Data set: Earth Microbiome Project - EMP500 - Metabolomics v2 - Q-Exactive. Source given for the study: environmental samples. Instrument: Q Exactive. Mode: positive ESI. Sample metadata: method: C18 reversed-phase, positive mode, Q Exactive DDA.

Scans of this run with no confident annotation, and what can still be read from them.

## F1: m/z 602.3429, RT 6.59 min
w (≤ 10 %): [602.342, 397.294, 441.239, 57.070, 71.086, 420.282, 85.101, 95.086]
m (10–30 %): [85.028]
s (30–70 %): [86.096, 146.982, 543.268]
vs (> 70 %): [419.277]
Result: A weak lead: PC 20:1;O, C28H54NO9P, [M+Na]+.
Fragment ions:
- 57.070 = C4H9+
- 71.086 = C5H11+
- 85.028 = C4H5O2+
- 86.096 = C5H12N+
- 146.982 = C2H5NaO4P+
- 397.294 = C23H41O5+
- 419.277 = C23H40NaO5+
- 441.239 = C21H39NaO6P+
- 543.268 = C25H45NaO9P+
- 602.342 = precursor

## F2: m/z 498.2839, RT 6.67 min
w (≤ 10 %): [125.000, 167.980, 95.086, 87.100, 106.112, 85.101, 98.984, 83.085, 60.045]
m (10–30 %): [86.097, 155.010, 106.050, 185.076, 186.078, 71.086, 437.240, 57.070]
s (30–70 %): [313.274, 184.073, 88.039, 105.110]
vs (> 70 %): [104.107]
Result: A weak lead: LPS 16:0, C22H44NO9P, [M+H]+.
Fragment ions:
- 57.070 = C4H9+
- 60.045 = C2H6NO+
- 71.086 = C5H11+
- 83.085 = C6H11+
- 85.101 = C6H13+
- 86.097 = C5H12N+
- 88.039 = C3H6NO2+
- 95.086 = C7H11+
- 98.984 = H4O4P+
- 104.107 = C5H14NO+
- 106.050 = C3H8NO3+
- 125.000 = C2H6O4P+
- 155.010 = C3H8O5P+
- 184.073 = C5H15NO4P+
- 313.274 = C19H37O3+

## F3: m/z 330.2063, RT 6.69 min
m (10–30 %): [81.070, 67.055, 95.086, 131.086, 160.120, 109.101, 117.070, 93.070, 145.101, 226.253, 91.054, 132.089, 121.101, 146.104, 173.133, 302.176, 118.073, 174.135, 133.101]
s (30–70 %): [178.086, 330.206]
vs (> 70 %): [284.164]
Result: Ion formula probably C20H28NO3+.
Fragment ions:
- 67.055 = C5H7+
- 81.070 = C6H9+
- 91.054 = C7H7+
- 93.070 = C7H9+
- 95.086 = C7H11+
- 109.101 = C8H13+
- 117.070 = C9H9+
- 121.101 = C9H13+
- 131.086 = C10H11+
- 133.101 = C10H13+
- 145.101 = C11H13+
- 173.133 = C13H17+
- 178.086 = C10H12NO2+
- 284.164 = C18H22NO2+
- 302.176 = C18H24NO3+
- 330.206 = precursor
Structure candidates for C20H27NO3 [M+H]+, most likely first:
- CC12CCC3C(CCC45OC4c4oncc4CC35C)C1CCC2O, p=0.15
- Trilostane, CC12CCC3C(CCC45OC4C(O)=C(C#N)CC35C)C1CCC2O, p=0.08
- other, p=0.77

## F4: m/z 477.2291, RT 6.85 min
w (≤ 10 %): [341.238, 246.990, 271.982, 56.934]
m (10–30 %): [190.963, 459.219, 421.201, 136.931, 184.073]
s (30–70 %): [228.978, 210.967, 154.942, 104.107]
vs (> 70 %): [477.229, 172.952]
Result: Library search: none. No formula scored well. Losses from the precursor: H2O to 459.219. Fragments with one fitting formula: 104.107 C5H14NO+. Often a marker: 104.107 (choline); isomers are possible.

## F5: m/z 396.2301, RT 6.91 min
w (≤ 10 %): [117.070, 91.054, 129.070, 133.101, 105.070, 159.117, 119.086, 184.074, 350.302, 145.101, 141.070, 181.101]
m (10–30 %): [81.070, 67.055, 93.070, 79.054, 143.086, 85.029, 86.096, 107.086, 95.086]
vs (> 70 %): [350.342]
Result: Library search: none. No formula scored well. Fragments with one fitting formula: 159.117 C12H15+, 145.101 C11H13+, 143.086 C11H11+, 133.101 C10H13+, 129.070 C10H9+, 119.086 C9H11+, 117.070 C9H9+, 107.086 C8H11+, 105.070 C8H9+, 95.086 C7H11+, 93.070 C7H9+, 91.054 C7H7+, 86.096 C5H12N+, 85.029 C4H5O2+, 81.070 C6H9+, 79.054 C6H7+, 67.055 C5H7+.

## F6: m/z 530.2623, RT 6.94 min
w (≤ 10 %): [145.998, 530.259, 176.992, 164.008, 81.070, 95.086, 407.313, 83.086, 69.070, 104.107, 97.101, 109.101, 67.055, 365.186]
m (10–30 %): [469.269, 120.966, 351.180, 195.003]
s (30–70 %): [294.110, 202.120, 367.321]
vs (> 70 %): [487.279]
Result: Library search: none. No formula scored well. Fragments with one fitting formula: 95.086 C7H11+, 83.086 C6H11+, 81.070 C6H9+.

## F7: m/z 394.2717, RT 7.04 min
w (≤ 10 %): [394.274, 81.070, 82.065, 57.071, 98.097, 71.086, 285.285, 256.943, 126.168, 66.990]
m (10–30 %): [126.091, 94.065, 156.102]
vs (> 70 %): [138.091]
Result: Ion formula probably C24H37NNaO2+. This ion alone may not settle the call.
Fragment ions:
- 57.071 = C4H9+
- 71.086 = C5H11+
- 81.070 = C6H9+
- 82.065 = C5H8N+
- 94.065 = C6H8N+
- 98.097 = C6H12N+
- 126.091 = C7H12NO+
- 138.091 = C8H12NO+
- 156.102 = C8H14NO2+
- 394.274 = precursor

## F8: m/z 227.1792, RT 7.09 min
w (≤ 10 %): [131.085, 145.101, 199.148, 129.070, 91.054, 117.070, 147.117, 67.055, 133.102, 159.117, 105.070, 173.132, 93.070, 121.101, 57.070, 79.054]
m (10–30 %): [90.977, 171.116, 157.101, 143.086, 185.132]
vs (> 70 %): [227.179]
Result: The ion is C17H23+.
Fragment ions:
- 57.070 = C4H9+
- 67.055 = C5H7+
- 79.054 = C6H7+
- 91.054 = C7H7+
- 93.070 = C7H9+
- 105.070 = C8H9+
- 117.070 = C9H9+
- 121.101 = C9H13+
- 129.070 = C10H9+
- 131.085 = C10H11+
- 133.102 = C10H13+
- 143.086 = C11H11+
- 145.101 = C11H13+
- 147.117 = C11H15+
- 157.101 = C12H13+
- 159.117 = C12H15+
- 171.116 = C13H15+
- 173.132 = C13H17+
- 185.132 = C14H17+
- 199.148 = C15H19+
- 227.179 = precursor
Structure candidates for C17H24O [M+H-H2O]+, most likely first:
- 1,1,4a,6-tetramethyl-3,4,9,9a-tetrahydro-2H-fluoren-9-ol, Cc1ccc2c(c1)C1(C)CCCC(C)(C)C1C2O, p=0.26
- 1,4a,7-trimethyl-2,3,4,9,10,10a-hexahydrophenanthren-1-ol, Cc1ccc2c(c1)CCC1C(C)(O)CCCC21C, p=0.08
- 1,4a,6-trimethyl-2,3,4,9,10,10a-hexahydrophenanthren-1-ol, Cc1ccc2c(c1)C1(C)CCCC(C)(O)C1CC2, p=0.04
- 1,1,4a,9-tetramethyl-2,3,4,9a-tetrahydrofluoren-9-ol, CC1(C)CCCC2(C)c3ccccc3C(C)(O)C12, p=0.03
- other, p=0.59

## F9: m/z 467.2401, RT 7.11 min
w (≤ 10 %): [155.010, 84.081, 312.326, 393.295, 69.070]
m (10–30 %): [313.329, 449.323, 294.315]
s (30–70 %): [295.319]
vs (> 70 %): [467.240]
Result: Ion formula probably C26H36NaO6+. This ion alone may not settle the call. Much of the strong signal is not assigned to this ion.

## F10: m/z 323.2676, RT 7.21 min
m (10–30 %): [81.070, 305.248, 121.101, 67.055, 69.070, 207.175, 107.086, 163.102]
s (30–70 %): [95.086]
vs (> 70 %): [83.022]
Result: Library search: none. No formula scored well. Fragments with one fitting formula: 121.101 C9H13+, 107.086 C8H11+, 95.086 C7H11+, 81.070 C6H9+, 69.070 C5H9+, 67.055 C5H7+.

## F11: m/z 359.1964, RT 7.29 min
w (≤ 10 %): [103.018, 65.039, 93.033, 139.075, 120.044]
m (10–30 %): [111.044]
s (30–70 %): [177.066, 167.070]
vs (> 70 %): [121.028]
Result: C20H27N2O4+; most likely C20H26N2O4 as [M+H]+. No structure assigned.
Fragment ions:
- 65.039 = C5H5+
- 93.033 = C6H5O+
- 111.044 = C6H7O2+
- 121.028 = C7H5O2+
- 139.075 = C8H11O2+
- 167.070 = C9H11O3+
- 177.066 = C9H9N2O2+

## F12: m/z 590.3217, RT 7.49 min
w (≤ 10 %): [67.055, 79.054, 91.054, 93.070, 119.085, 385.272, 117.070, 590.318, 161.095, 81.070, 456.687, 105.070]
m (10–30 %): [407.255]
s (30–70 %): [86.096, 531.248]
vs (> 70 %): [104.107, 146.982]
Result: A weak lead: LPC 22:6, C30H50NO7P, [M+Na]+.
Fragment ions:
- 67.055 = C5H7+
- 79.054 = C6H7+
- 86.096 = C5H12N+
- 91.054 = C7H7+
- 93.070 = C7H9+
- 104.107 = C5H14NO+
- 117.070 = C9H9+
- 119.085 = C9H11+
- 146.982 = C2H5NaO4P+
- 531.248 = C27H41NaO7P+
- 590.318 = precursor

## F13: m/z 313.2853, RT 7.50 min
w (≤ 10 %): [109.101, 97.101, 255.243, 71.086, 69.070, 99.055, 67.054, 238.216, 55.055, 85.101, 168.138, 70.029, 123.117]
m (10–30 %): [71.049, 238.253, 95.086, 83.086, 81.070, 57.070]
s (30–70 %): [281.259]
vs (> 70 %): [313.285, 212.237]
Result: C18H37N2O2+; most likely C18H36N2O2 as [M+H]+. No structure assigned.
Fragment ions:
- 55.055 = C4H7+
- 57.070 = C4H9+
- 67.054 = C5H7+
- 69.070 = C5H9+
- 70.029 = C3H4NO+
- 71.049 = C4H7O+
- 71.086 = C5H11+
- 81.070 = C6H9+
- 83.086 = C6H11+
- 85.101 = C6H13+
- 95.086 = C7H11+
- 97.101 = C7H13+
- 99.055 = C4H7N2O+
- 109.101 = C8H13+
- 123.117 = C9H15+
- 168.138 = C10H18NO+
- 212.237 = C14H30N+
- 238.216 = C15H28NO+
- 238.253 = C16H32N+
- 255.243 = C15H31N2O+
- 281.259 = C17H33N2O+
- 313.285 = precursor
Structure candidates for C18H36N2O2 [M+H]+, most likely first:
- CCCCCCCCCCCCCC1CC(OC)NC(=O)N1 (in silico), p=0.14
- other, p=0.86

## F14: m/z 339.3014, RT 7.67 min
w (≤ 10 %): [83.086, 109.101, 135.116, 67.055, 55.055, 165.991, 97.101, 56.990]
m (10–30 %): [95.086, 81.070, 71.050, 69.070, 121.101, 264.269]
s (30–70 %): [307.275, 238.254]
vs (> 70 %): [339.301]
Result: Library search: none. No formula scored well. Losses from the precursor: CH4O to 307.275, C2H5NO2 to 264.269. Fragments with one fitting formula: 121.101 C9H13+, 109.101 C8H13+, 97.101 C7H13+, 95.086 C7H11+, 83.086 C6H11+, 81.070 C6H9+, 71.050 C4H7O+, 69.070 C5H9+, 67.055 C5H7+.

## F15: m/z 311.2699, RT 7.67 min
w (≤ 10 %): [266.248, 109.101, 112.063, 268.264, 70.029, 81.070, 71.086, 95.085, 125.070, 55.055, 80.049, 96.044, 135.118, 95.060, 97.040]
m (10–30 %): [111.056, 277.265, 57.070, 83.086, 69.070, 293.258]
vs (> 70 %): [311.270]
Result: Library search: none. No formula scored well. Losses from the precursor: H2O to 293.258, HNCO to 268.264, CH3NO to 266.248. Fragments with one fitting formula: 111.056 C5H7N2O+, 109.101 C8H13+, 97.040 C4H5N2O+, 96.044 C5H6NO+, 95.085 C7H11+, 95.060 C5H7N2+, 83.086 C6H11+, 81.070 C6H9+, 80.049 C5H6N+, 71.086 C5H11+, 70.029 C3H4NO+, 69.070 C5H9+, 57.070 C4H9+, 55.055 C4H7+.
